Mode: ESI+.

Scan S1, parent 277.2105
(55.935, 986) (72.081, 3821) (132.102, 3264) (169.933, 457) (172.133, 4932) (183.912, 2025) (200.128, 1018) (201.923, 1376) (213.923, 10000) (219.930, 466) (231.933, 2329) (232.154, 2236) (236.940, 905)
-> By mass alone: 132.102 C6H14NO2+, 72.081 C4H10N+. Eluted at 205 s.

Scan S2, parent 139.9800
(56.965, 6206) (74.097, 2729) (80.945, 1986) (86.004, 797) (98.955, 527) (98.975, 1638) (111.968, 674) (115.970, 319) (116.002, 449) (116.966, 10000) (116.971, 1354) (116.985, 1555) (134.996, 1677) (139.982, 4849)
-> Reads as inorganic or metal-containing ion. Eluted at 208 s.

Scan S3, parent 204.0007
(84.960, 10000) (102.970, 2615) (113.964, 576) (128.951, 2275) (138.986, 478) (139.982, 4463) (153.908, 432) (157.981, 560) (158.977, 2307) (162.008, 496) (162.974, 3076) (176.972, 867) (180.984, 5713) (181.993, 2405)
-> Reads as inorganic or metal-containing ion. Eluted at 209 s.

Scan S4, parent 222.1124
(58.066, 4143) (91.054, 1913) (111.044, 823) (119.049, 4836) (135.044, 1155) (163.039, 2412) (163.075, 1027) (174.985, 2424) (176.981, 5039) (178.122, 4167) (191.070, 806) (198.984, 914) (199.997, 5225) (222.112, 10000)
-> Best ion formula, uncertain: C12H16NO3+. Eluted at 211 s.
Fragment ions: m/z 58.066 C3H8N+; m/z 91.054 C7H7+; m/z 111.044 C6H7O2+; m/z 119.049 C8H7O+; m/z 135.044 C8H7O2+ (C4H9NO lost); m/z 163.039 C9H7O3+ (C3H9N lost); m/z 163.075 C10H11O2+ (C2H5NO lost); m/z 178.122 C11H16NO+ (CO2 lost); m/z 191.070 C11H11O3+ (CH5N lost); m/z 222.112 precursor

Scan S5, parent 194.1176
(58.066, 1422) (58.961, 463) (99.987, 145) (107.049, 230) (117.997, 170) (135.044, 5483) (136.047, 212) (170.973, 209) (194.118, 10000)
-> [M]+ of C11H16NO2; best candidate, uncertain: (4-carboxyphenyl)methyl-trimethylazanium, C[N+](C)(C)Cc1ccc(C(=O)O)cc1. Eluted at 212 s.
Structure candidates for C11H16NO2 [M]+, most likely first: (4-carboxyphenyl)methyl-trimethylazanium, C[N+](C)(C)Cc1ccc(C(=O)O)cc1: 57%; (3-carboxyphenyl)methyl-trimethylazanium, C[N+](C)(C)Cc1cccc(C(=O)O)c1: 6%; not listed: 37%
Fragment ions: m/z 58.066 C3H8N+; m/z 107.049 C7H7O+ (C4H9NO lost); m/z 135.044 C8H7O2+ (C3H9N lost); m/z 194.118 precursor

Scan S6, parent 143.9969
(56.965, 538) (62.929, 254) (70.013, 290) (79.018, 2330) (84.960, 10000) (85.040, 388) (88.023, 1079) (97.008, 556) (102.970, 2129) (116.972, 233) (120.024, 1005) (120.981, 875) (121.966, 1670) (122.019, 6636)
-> Reads as inorganic or metal-containing ion. A better scan would help confirm this. Eluted at 212 s.

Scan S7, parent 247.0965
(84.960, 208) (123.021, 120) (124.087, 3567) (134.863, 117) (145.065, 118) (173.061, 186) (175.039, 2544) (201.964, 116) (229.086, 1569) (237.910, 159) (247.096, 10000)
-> C14H15O4+; most likely C14H14O4 as [M+H]+. No structure assigned. Eluted at 212 s.
Structure candidates for C14H14O4 [M+H]+, most likely first: columbianetin, CC(C)(O)C1Cc2c(ccc3ccc(=O)oc23)O1: 26%; CC1(C)Oc2ccc3ccc(=O)oc3c2CC1O: 19%; Marmesin, CC(C)(O)C1Cc2cc3ccc(=O)oc3cc2O1: 16%; Aegelinol, CC1(C)Oc2cc3oc(=O)ccc3cc2CC1O: 3%; not listed: 36%
Fragment ions: m/z 173.061 C11H9O2+ (C3H6O2 lost); m/z 175.039 C10H7O3+ (C4H8O lost); m/z 229.086 C14H13O3+ (H2O lost); m/z 247.096 precursor

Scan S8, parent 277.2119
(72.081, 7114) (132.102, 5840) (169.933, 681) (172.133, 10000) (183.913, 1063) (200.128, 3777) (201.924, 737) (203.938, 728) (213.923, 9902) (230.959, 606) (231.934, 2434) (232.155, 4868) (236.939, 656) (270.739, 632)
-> Best ion formula, uncertain: C13H29N2O4+. Likely class: Carboxylic acids and derivatives. A better scan would help confirm this. Eluted at 216 s.
Fragment ions: m/z 72.081 C4H10N+; m/z 132.102 C6H14NO2+; m/z 172.133 C9H18NO2+; m/z 200.128 C10H18NO3+ (C3H11NO lost); m/z 232.155 C11H22NO4+ (C2H7N lost)

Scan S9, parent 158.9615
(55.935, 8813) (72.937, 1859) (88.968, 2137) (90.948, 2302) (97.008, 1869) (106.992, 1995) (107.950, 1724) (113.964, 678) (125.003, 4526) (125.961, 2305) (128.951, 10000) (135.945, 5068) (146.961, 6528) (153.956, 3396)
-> Reads as inorganic or metal-containing ion. Eluted at 217 s.

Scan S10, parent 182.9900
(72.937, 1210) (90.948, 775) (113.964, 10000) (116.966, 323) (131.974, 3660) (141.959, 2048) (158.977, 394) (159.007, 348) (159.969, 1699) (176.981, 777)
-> Reads as inorganic or metal-containing ion. Eluted at 218 s.

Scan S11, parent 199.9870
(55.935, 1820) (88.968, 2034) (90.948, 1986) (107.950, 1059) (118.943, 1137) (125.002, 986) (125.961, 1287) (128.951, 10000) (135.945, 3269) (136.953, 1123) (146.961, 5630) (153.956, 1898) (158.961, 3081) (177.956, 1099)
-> Reads as inorganic or metal-containing ion. Eluted at 218 s.

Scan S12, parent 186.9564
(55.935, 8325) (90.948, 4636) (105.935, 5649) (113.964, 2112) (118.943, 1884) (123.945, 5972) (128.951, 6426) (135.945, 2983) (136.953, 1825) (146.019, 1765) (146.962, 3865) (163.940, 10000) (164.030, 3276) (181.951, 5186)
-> Reads as inorganic or metal-containing ion. Eluted at 220 s.

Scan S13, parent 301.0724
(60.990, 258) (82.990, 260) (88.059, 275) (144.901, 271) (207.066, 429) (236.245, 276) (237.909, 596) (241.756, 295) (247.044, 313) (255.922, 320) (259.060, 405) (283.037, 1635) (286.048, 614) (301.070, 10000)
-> Best ion formula, uncertain: C16H13O6+. A better scan would help confirm this. Eluted at 221 s.

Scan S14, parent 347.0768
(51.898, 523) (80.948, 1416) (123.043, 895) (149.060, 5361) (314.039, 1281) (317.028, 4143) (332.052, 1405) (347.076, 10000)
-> [M+H]+ of C17H14O8; a weak lead is COc1c(O)c(OC)c2oc(-c3ccc(O)c(O)c3)cc(=O)c2c1O or something close to it. Eluted at 222 s.
Fragment ions: m/z 123.043 C7H7O2+; m/z 149.060 C9H9O2+; m/z 317.028 C15H9O8+ (C2H6 lost); m/z 332.052 C16H12O8+•; m/z 347.076 precursor

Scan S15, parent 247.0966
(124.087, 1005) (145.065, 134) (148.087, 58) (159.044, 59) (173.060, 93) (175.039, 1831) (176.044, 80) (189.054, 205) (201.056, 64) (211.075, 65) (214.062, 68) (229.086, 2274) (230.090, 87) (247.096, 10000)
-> [M+H]+ of C14H14O4; best candidate, uncertain: Marmesin, CC(C)(O)C1Cc2cc3ccc(=O)oc3cc2O1. Eluted at 223 s.
Structure candidates for C14H14O4 [M+H]+, most likely first: Marmesin, CC(C)(O)C1Cc2cc3ccc(=O)oc3cc2O1: 59%; Aegelinol, CC1(C)Oc2cc3oc(=O)ccc3cc2CC1O: 7%; CC1(C)Oc2ccc3oc(=O)ccc3c2CC1O: 3%; not listed: 31%
Fragment ions: m/z 145.065 C10H9O+; m/z 173.060 C11H9O2+ (C3H6O2 lost); m/z 175.039 C10H7O3+ (C4H8O lost); m/z 189.054 C11H9O3+ (C3H6O lost); m/z 229.086 C14H13O3+ (H2O lost); m/z 247.096 precursor

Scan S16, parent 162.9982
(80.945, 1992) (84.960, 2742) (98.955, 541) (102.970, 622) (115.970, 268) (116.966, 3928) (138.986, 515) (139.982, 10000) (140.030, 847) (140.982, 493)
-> Reads as inorganic or metal-containing ion. Eluted at 226 s.

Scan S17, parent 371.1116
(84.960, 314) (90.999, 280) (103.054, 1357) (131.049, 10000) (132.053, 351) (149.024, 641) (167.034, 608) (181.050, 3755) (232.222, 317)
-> C20H19O7+; most likely C20H18O7 as [M+H]+. No structure assigned. Eluted at 226 s.
Fragment ions: m/z 103.054 C8H7+; m/z 131.049 C9H7O+; m/z 149.024 C8H5O3+; m/z 167.034 C8H7O4+; m/z 181.050 C9H9O4+

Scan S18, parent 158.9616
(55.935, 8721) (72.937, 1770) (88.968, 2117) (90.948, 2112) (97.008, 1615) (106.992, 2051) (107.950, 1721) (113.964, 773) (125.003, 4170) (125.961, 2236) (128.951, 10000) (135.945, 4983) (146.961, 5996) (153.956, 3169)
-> Reads as inorganic or metal-containing ion. Eluted at 227 s.

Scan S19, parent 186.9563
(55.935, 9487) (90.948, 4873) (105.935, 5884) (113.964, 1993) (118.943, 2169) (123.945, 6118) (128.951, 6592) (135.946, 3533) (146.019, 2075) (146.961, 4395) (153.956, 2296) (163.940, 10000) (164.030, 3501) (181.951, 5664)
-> Reads as inorganic or metal-containing ion. Eluted at 230 s.

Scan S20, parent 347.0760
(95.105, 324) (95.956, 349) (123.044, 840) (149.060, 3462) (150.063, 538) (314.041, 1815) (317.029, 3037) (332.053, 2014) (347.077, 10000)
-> [M+H]+ of C17H14O8; a weak lead is COc1c(O)c(OC)c2oc(-c3ccc(O)c(O)c3)cc(=O)c2c1O or something close to it. Eluted at 232 s.
Fragment ions: m/z 123.044 C7H7O2+; m/z 149.060 C9H9O2+; m/z 314.041 C16H10O7+•; m/z 317.029 C15H9O8+ (C2H6 lost); m/z 332.053 C16H12O8+•; m/z 347.077 precursor

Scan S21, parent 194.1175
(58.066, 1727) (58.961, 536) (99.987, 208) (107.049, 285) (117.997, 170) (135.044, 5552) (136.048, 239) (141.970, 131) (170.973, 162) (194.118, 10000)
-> [M]+ of C11H16NO2; best candidate, uncertain: (4-carboxyphenyl)methyl-trimethylazanium, C[N+](C)(C)Cc1ccc(C(=O)O)cc1. Eluted at 233 s.
Structure candidates for C11H16NO2 [M]+, most likely first: (4-carboxyphenyl)methyl-trimethylazanium, C[N+](C)(C)Cc1ccc(C(=O)O)cc1: 57%; (3-carboxyphenyl)methyl-trimethylazanium, C[N+](C)(C)Cc1cccc(C(=O)O)c1: 6%; not listed: 37%
Fragment ions: m/z 58.066 C3H8N+; m/z 107.049 C7H7O+ (C4H9NO lost); m/z 135.044 C8H7O2+ (C3H9N lost); m/z 194.118 precursor

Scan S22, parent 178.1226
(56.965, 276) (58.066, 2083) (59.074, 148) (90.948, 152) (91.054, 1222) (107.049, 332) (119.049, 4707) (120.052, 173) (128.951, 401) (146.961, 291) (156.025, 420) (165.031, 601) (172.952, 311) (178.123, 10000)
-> The ion is C11H16NO+. A better scan would help confirm this. Eluted at 233 s.
Structure candidates for C11H16NO [M]+, most likely first: (2-formylphenyl)methyl-trimethylazanium, C[N+](C)(C)Cc1ccccc1C=O: 21%; trimethyl(phenacyl)azanium, C[N+](C)(C)CC(=O)c1ccccc1: 12%; (3-formylphenyl)methyl-trimethylazanium, C[N+](C)(C)Cc1cccc(C=O)c1: 9%; (4-formylphenyl)methyl-trimethylazanium, C[N+](C)(C)Cc1ccc(C=O)cc1: 5%; not listed: 53%
Fragment ions: m/z 58.066 C3H8N+; m/z 91.054 C7H7+ (C4H9NO lost); m/z 107.049 C7H7O+ (C4H9N lost); m/z 119.049 C8H7O+ (C3H9N lost); m/z 178.123 precursor

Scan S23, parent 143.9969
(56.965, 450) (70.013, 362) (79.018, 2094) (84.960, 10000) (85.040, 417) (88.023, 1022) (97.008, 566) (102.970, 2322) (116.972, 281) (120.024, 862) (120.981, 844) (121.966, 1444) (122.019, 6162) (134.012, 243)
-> Reads as inorganic or metal-containing ion. A better scan would help confirm this. Eluted at 233 s.

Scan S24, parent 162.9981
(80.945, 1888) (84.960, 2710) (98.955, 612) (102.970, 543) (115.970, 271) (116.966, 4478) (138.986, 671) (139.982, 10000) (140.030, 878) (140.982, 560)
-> Reads as inorganic or metal-containing ion. Eluted at 236 s.

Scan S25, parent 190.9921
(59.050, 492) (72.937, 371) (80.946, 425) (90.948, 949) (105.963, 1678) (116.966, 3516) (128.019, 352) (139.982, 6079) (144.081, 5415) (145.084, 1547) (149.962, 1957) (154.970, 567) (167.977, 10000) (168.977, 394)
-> Reads as inorganic or metal-containing ion. Eluted at 237 s.

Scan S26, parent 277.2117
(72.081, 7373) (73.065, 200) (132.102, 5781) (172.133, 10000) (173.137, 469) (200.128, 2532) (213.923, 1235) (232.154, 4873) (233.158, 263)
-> Best ion formula, uncertain: C13H29N2O4+. Eluted at 237 s.
Fragment ions: m/z 72.081 C4H10N+; m/z 132.102 C6H14NO2+; m/z 172.133 C9H18NO2+; m/z 200.128 C10H18NO3+ (C3H11NO lost); m/z 232.154 C11H22NO4+ (C2H7N lost)

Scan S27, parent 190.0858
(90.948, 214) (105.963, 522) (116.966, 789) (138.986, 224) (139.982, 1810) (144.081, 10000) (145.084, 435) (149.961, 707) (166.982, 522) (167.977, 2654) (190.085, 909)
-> Best ion formula, uncertain: C11H12NO2+. Eluted at 242 s.
Fragment ions: m/z 144.081 C10H10N+ (CH2O2 lost); m/z 190.085 precursor

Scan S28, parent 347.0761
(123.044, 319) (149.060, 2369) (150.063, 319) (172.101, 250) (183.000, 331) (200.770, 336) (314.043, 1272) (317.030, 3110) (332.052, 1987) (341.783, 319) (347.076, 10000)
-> [M+H]+ of C17H14O8; a weak lead is COc1c(O)c(OC)c2oc(-c3ccc(O)c(O)c3)cc(=O)c2c1O or something close to it. Eluted at 243 s.
Fragment ions: m/z 123.044 C7H7O2+; m/z 149.060 C9H9O2+; m/z 314.043 C16H10O7+•; m/z 317.030 C15H9O8+ (C2H6 lost); m/z 332.052 C16H12O8+•; m/z 347.076 precursor

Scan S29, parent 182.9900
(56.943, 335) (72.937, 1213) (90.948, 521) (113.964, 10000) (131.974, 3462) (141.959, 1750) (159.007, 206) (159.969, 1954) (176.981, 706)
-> Reads as inorganic or metal-containing ion. Eluted at 243 s.

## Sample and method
Acquired on: Q-Exactive plus
Dose: concentration level 2
Method: MS1 resolution 17K, TOP8
Run type: standard
Material: NIH standard mixture
Study: MassFuser evaluation - NIH and NIST datasets
